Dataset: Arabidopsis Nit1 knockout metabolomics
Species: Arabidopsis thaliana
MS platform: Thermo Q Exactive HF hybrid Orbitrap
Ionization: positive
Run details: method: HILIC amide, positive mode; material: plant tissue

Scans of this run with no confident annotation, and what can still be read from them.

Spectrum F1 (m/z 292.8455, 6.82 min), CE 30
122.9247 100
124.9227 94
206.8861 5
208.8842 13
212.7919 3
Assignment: Likely inorganic or metal-containing ion.

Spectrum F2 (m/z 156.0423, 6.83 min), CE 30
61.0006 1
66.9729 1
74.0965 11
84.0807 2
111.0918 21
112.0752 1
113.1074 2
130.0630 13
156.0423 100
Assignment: Unassigned.

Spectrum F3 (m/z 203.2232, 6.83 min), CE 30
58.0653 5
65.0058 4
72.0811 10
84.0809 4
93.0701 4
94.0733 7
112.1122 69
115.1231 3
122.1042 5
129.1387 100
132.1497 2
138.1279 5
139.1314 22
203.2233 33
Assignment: Likely formula C10H26N4 ([M+H]+, ion C10H27N4+).
Peak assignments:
- 58.0653 C3H8N+
- 72.0811 C4H10N+
- 84.0809 C5H10N+
- 93.0701 C7H9+
- 129.1387 C7H17N2+
- 203.2233 C10H27N4+ (precursor)
Ranked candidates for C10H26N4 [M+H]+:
- Spermine, NCCCNCCCCNCCCN, p=30%
- something else, p=70%

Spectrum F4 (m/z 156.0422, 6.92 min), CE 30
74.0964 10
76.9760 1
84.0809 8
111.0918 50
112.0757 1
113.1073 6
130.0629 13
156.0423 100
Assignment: Unknown.

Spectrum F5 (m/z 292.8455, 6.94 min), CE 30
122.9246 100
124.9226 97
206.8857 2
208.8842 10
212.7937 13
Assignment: Likely inorganic or metal-containing ion.

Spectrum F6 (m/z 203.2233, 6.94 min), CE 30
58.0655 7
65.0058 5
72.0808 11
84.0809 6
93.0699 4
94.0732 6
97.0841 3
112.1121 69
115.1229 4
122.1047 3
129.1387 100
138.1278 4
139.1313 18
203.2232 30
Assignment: Likely formula C10H26N4 ([M+H]+, ion C10H27N4+). Class: Organonitrogen compounds.
Peak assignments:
- 58.0655 C3H8N+
- 72.0808 C4H10N+
- 84.0809 C5H10N+
- 129.1387 C7H17N2+
- 203.2232 C10H27N4+ (precursor)
Ranked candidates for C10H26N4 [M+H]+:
- Spermine, NCCCNCCCCNCCCN, p=30%
- something else, p=70%

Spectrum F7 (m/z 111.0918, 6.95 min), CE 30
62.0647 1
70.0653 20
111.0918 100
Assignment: The ion is C6H11N2+. A better scan would help confirm this.
Peak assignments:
- 70.0653 C4H8N+
- 111.0918 C6H11N2+ (precursor)

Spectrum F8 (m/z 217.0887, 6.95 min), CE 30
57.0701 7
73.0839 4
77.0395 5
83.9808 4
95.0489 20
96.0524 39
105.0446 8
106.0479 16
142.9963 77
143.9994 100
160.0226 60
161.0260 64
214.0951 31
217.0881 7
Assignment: Likely magnesium adduct ion: MgC4H16N3O4Na+.

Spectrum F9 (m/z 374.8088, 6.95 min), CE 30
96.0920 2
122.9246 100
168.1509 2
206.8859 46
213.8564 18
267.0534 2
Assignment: Likely inorganic or metal-containing ion.

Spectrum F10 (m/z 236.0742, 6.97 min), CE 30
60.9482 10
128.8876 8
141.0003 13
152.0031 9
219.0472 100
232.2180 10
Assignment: Best ion formula, uncertain: C12H14NO2S+.
Peak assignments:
- 141.0003 C6H5O2S+
- 219.0472 C12H11O2S+

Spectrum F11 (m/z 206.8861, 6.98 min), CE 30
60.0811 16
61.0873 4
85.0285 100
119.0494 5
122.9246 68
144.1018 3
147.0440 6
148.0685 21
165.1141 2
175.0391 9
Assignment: Likely inorganic or metal-containing ion. A better scan would help confirm this.

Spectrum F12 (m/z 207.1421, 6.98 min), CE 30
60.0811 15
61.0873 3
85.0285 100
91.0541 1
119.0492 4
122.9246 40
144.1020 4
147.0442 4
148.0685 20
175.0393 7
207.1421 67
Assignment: No annotation. The spectrum may be mixed.

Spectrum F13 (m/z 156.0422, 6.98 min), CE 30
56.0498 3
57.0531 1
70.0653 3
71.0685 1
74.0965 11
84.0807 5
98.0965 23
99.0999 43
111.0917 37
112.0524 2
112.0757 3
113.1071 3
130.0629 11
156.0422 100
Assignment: By mass alone: 56.0498 C3H6N+.

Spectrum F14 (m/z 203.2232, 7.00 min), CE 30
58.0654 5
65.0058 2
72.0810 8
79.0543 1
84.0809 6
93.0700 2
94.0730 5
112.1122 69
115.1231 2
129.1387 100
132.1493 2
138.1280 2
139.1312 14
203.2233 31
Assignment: Likely formula C10H26N4 ([M+H]+, ion C10H27N4+).
Peak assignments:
- 58.0654 C3H8N+
- 72.0810 C4H10N+
- 84.0809 C5H10N+
- 129.1387 C7H17N2+
- 203.2233 C10H27N4+ (precursor)
Ranked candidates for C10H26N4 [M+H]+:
- Spermine, NCCCNCCCCNCCCN, p=30%
- something else, p=70%

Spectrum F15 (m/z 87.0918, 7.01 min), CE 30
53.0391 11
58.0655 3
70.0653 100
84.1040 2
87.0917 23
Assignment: Best ion formula, uncertain: C4H11N2+. The call may need more than this one scan.
Peak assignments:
- 70.0653 C4H8N+
- 87.0917 C4H11N2+ (precursor)
Ranked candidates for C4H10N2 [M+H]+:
- 2-methylprop-1-ene-1,1-diamine, CC(C)=C(N)N, p=8%
- 1-imino-2-methylpropan-2-amine, CC(C)(N)C=N, p=3%
- but-3-ene-1,1-diamine, C=CCC(N)N, p=3%
- 2-(methylideneamino)propan-2-amine, C=NC(C)(C)N, p=3%
- something else, p=83%

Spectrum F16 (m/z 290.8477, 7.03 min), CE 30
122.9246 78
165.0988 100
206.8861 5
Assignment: Likely inorganic or metal-containing ion. A better scan would help confirm this. The spectrum may be mixed.

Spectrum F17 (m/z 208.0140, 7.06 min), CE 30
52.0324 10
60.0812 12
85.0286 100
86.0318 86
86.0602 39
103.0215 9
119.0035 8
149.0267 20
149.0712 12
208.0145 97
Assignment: No confident match or formula.

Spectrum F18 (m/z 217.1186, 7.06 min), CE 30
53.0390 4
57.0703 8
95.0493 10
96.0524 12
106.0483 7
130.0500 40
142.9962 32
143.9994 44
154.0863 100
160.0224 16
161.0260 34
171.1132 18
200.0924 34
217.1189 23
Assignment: [M+H]+ of C9H16N2O4; a weak lead is butyrylglutamine, CCCC(=O)NC(CCC(N)=O)C(=O)O or something close to it. The spectrum may be mixed.
Peak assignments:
- 57.0703 C4H9+
- 95.0493 C6H7O+
- 130.0500 C5H8NO3+
- 154.0863 C8H12NO2+
- 171.1132 C8H15N2O2+
- 200.0924 C9H14NO4+
- 217.1189 C9H17N2O4+ (precursor)
Ranked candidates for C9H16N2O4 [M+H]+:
- CC(=O)C(C)NC(CCC(N)=O)C(=O)O (in silico), p=8%
- 5-amino-5-oxo-2-(1-oxobutan-2-ylamino)pentanoic acid, CCC(C=O)NC(CCC(N)=O)C(=O)O, p=7%
- 5-amino-2-morpholin-4-yl-5-oxopentanoic acid, NC(=O)CCC(C(=O)O)N1CCOCC1, p=4%
- butyrylglutamine, CCCC(=O)NC(CCC(N)=O)C(=O)O, p=4%
- something else, p=77%

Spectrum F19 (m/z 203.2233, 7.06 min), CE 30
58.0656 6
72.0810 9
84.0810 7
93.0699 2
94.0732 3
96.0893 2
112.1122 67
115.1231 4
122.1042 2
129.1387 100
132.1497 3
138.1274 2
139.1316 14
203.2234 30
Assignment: Likely formula C10H26N4 ([M+H]+, ion C10H27N4+). Class: Organonitrogen compounds.
Peak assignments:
- 58.0656 C3H8N+
- 72.0810 C4H10N+
- 84.0810 C5H10N+
- 129.1387 C7H17N2+
- 203.2234 C10H27N4+ (precursor)
Ranked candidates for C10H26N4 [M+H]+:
- Spermine, NCCCNCCCCNCCCN, p=30%
- something else, p=70%

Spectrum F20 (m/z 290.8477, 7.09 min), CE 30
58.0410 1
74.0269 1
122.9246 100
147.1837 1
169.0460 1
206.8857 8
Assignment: Likely inorganic or metal-containing ion. A better scan would help confirm this.

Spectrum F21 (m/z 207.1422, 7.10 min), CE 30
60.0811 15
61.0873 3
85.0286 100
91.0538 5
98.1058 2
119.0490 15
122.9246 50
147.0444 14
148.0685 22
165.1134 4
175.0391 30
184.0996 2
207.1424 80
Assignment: Neutral losses: C3H9N to 148.0685.

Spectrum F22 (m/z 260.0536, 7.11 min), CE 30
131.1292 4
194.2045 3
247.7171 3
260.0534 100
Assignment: Best ion formula, uncertain: C11H11NNaO5+. Another ion of the same compound would help confirm this.

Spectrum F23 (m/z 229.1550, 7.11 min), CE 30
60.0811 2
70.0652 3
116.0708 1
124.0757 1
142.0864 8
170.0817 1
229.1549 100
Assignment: Tentatively Tmap, CC(C(=O)N1CCCC1C(=O)[O-])[N+](C)(C)C (C11H21N2O3, [M]+).
Peak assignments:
- 60.0811 C3H10N+
- 70.0652 C4H8N+
- 116.0708 C5H10NO2+
- 124.0757 C7H10NO+
- 142.0864 C7H12NO2+
- 170.0817 C8H12NO3+
- 229.1549 C11H21N2O3+ (precursor)
Ranked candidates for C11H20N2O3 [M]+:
- Tmap, CC(C(=O)N1CCCC1C(=O)[O-])[N+](C)(C)C, p=70%
- something else, p=30%

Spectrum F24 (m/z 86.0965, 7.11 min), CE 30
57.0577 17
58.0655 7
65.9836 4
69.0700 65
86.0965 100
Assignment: Likely formula C5H11N ([M+H]+, ion C5H12N+).
Peak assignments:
- 58.0655 C3H8N+
- 69.0700 C5H9+
- 86.0965 C5H12N+ (precursor)

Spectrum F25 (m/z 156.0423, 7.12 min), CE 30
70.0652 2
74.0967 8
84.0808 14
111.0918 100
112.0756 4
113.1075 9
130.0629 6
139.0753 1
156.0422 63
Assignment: No annotation. The spectrum may be mixed.

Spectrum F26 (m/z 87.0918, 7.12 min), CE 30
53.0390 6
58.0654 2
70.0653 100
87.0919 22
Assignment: Likely formula C4H10N2 ([M+H]+, ion C4H11N2+). A better scan would help confirm this.
Peak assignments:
- 70.0653 C4H8N+
- 87.0919 C4H11N2+ (precursor)
Ranked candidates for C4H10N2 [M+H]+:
- 2-methylcyclopropane-1,1-diamine, CC1CC1(N)N, p=12%
- 3-iminobutan-2-amine, CC(=N)C(C)N, p=6%
- 1-imino-2-methylpropan-2-amine, CC(C)(N)C=N, p=5%
- something else, p=77%

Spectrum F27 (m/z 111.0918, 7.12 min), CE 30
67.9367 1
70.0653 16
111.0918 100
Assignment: The ion is C6H11N2+. A better scan would help confirm this.
Peak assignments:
- 70.0653 C4H8N+
- 111.0918 C6H11N2+ (precursor)

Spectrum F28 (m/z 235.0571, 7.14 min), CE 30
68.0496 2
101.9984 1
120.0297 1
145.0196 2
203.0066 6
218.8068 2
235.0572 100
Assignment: Tentative formulas, best first: C8H15N2O2S2+ (score 0.13, explains 60%).

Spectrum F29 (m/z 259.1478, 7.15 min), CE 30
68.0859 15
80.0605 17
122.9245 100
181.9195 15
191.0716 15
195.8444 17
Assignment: The ion is C12H23N2O2S+. Another ion of the same compound would help confirm this. Some main peaks are unassigned, so the spectrum may be mixed.
